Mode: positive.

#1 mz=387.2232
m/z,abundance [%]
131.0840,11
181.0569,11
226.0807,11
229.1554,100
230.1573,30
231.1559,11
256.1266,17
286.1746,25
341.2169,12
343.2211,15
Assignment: Likely formula C17H30N4O6 ([M+H]+, ion C17H31N4O6+). (p = 0.80). Eluted at 2.0 min.
Ranked candidates for C17H30N4O6 [M+H]+: CCC(C)C(NC(=O)C1CCCN1C(=O)CNC(=O)C(N)C(C)O)C(=O)O (in silico) 8%; CCC(C)C(NC(=O)C1CCCN1C(=O)C(CO)NC(=O)C(C)N)C(=O)O (in silico) 3%; not listed 89%
Annotated peaks: 131.0840: C10H11+; 226.0807: C9H12N3O4+ (C8H19NO2 lost); 229.1554: C11H21N2O3+ (C6H10N2O3 lost); 256.1266: C11H18N3O4+ (C6H13NO2 lost); 286.1746: C13H24N3O4+ (C4H7NO2 lost); 341.2169: C16H29N4O4+ (CH2O2 lost)

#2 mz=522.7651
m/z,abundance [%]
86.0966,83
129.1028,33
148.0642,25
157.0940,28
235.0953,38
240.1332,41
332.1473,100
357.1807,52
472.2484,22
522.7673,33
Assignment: By mass alone: 129.1028 C6H13N2O+, 86.0966 C5H12N+. Formula: undetermined. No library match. Eluted at 2.1 min.

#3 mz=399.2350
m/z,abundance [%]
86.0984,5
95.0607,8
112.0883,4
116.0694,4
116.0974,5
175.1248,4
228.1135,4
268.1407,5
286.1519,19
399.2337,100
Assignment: Likely formula C17H30N6O5 ([M+H]+, ion C17H31N6O5+). This scan alone may not settle the call. (p = 0.72). Eluted at 2.0 min.
Annotated peaks: 95.0607: C5H7N2+; 116.0694: C5H10NO2+; 268.1407: C11H18N5O3+ (C6H13NO2 lost); 399.2337: precursor

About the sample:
Organism listed for the study: Homo sapiens
Instrument: maXis
This injection: material: culture supernatant; medium: brain heart infusion broth; method: C18 reverse phase, positive ESI, maXis Impact HD; strain: Neisseria sp. F0314; setting: aerobic; extract: SPE, 100% methanol elution
Study: HMP cultures full set
Accession: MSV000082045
